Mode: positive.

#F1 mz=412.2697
strong (>30%): 156.1013 [C8H14NO2+] 174.1121 [C8H16NO3+]
medium (5-30%): 86.0600 [C4H8NO+] 87.0436 [C4H7O2+] 138.0899 157.1041 175.1158
weak (<5%): 88.0759 104.0695
Annotation?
Ion formula probably C22H38NO6+. tR 290 s.

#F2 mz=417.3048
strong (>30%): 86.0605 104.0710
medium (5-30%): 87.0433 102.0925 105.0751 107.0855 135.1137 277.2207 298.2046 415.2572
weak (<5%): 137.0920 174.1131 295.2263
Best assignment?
Small ions: 107.0855 C8H11+, 104.0710 C4H10NO2+, 87.0433 C4H7O2+, 86.0605 C4H8NO+. No formula scored well. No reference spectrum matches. tR 290 s.

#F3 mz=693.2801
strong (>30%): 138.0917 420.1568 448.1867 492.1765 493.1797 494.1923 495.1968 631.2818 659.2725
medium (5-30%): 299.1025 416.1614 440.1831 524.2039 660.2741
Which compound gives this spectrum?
Small ions: 138.0917 C8H12NO+. No formula scored well. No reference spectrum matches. tR 272 s.

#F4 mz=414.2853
strong (>30%): 86.0602 [C4H8NO+] 87.0444 [C4H7O2+] 104.0705 [C4H10NO2+]
medium (5-30%): 102.0902 105.0728 107.0848 [C8H11+] 119.0839 133.0977 147.1193 171.1013 [C9H15O3+] 258.1702 [C13H24NO4+ loss of C9H16O2] 275.2013 378.2639 [C22H36NO4+ loss of 2 H2O] 396.2730 [C22H38NO5+ loss of H2O]
What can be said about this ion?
Likely formula C22H39NO6 ([M+H]+, ion C22H40NO6+). tR 278 s.

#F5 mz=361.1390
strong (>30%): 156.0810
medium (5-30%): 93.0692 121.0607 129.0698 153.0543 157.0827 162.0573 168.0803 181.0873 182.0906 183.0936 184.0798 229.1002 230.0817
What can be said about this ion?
Small ions: 156.0810 C11H10N+, 129.0698 C10H9+, 93.0692 C7H9+. No formula scored well. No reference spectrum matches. tR 232 s.

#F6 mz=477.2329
strong (>30%): 151.1110 [C10H15O+] 169.1216 [C10H17O2+]
medium (5-30%): 123.1153 152.1154 170.1252
weak (<5%): 85.0304 109.1029 122.0598 133.0993 145.0440 355.1685 474.2068 474.2428 475.2162
Best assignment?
Likely formula C22H36O11 ([M+H]+, ion C22H37O11+). tR 220 s.

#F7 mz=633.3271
strong (>30%): 103.0392 [C4H7O3+] 127.0382 [C6H7O3+] 145.0490 [C6H9O4+] 327.2314 [C22H31O2+] 393.2423 [C26H33O3+]
medium (5-30%): 85.0286 [C4H5O2+] 169.0510 187.0605 [C8H11O5+] 245.1530 [C16H21O2+] 328.2363 351.2306 [C24H31O2+] 369.2410 [C24H33O3+] 417.2453 [C21H37O8+] 435.2524 [C28H35O4+ loss of C6H14O7]
Which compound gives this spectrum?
Likely formula C34H48O11 ([M+H]+, ion C34H49O11+). tR 278 s.

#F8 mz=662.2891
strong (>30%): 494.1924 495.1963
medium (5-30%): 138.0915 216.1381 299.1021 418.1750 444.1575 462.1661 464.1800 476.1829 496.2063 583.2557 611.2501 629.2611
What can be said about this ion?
Small ions: 138.0915 C8H12NO+. No formula scored well. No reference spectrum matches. tR 272 s.

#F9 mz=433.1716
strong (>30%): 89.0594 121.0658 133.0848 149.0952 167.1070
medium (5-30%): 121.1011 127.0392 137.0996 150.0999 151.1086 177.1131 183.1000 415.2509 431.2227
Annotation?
Small ions: 127.0392 C6H7O3+, 121.1011 C9H13+, 89.0594 C4H9O2+. No formula scored well. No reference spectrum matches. tR 209 s.

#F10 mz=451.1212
strong (>30%): 407.1309 [C18H24NaO9+ loss of CO2] 451.1213 [precursor]
medium (5-30%): 161.0212 [C7H6NaO3+] 169.0462 [C6H10NaO4+] 202.0591 [C10H11NaO3+•] 203.0682 [C10H12NaO3+] 215.0714 227.0522 [C8H12NaO6+] 259.0963 [C15H15O4+ loss of C4H9NaO7] 271.0418 [C9H12NaO8+ loss of C10H12O3] 365.1195 [C16H22NaO8+ loss of C3H2O3] 408.1355
weak (<5%): 184.0716 303.1003
Which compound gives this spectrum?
Likely formula C19H24O11 ([M+Na]+, ion C19H24NaO11+). tR 265 s.

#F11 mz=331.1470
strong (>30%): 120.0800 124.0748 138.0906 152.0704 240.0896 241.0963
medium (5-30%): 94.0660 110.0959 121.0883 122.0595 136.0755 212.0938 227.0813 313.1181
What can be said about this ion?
Ranked ion formulas (unconfirmed): C18H23N2O2S+ 0.76; C18H20FN2O3+ 0.23. The first would be C18H22N2O2S as [M+H]+. If C18H23N2O2S+: assigned ions: 241.0963 C14H13N2O2+, 227.0813 C13H11N2O2+, 152.0704 C8H10NO2+, 138.0906 C8H12NO+, 136.0755 C8H10NO+, 124.0748 C7H10NO+, 122.0595 C7H8NO+, 120.0800 C8H10N+, 110.0959 C7H12N+. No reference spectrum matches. tR 273 s.

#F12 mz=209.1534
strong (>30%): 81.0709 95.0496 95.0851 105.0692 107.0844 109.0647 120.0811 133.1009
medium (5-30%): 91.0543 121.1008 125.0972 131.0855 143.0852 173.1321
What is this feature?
Losses from the precursor: 2 H2O to 173.1321. Small ions: 133.1009 C10H13+, 121.1008 C9H13+, 109.0647 C7H9O+, 105.0692 C8H9+, 95.0851 C7H11+, 95.0496 C6H7O+, 91.0543 C7H7+. No formula scored well. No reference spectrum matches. tR 203 s.

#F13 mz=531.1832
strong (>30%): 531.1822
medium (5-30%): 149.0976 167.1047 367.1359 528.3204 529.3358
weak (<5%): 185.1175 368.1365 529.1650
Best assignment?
Ion formula probably C25H32NaO11+. tR 287 s.

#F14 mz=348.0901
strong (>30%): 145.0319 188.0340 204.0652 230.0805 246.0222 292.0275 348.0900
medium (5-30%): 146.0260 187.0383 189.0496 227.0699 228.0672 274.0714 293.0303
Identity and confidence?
Reads as calcium adduct ion (CaC17H19NO3Na+). tR 275 s.

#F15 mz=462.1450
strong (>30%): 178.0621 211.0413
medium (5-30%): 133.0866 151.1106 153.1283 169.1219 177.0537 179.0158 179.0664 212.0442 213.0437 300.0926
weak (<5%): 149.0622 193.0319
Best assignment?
Losses from the precursor: C6H10O5 to 300.0926. Small ions: 133.0866 C6H13O3+. No formula scored well. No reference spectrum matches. tR 209 s.

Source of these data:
Source given for the study: food metagenome
Instrument: maXis
Preparation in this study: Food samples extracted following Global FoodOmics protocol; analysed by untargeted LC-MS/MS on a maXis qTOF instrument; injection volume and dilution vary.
Material: dill
Method: dilution 1x
Data set: GFOP - subsets - Qemistree
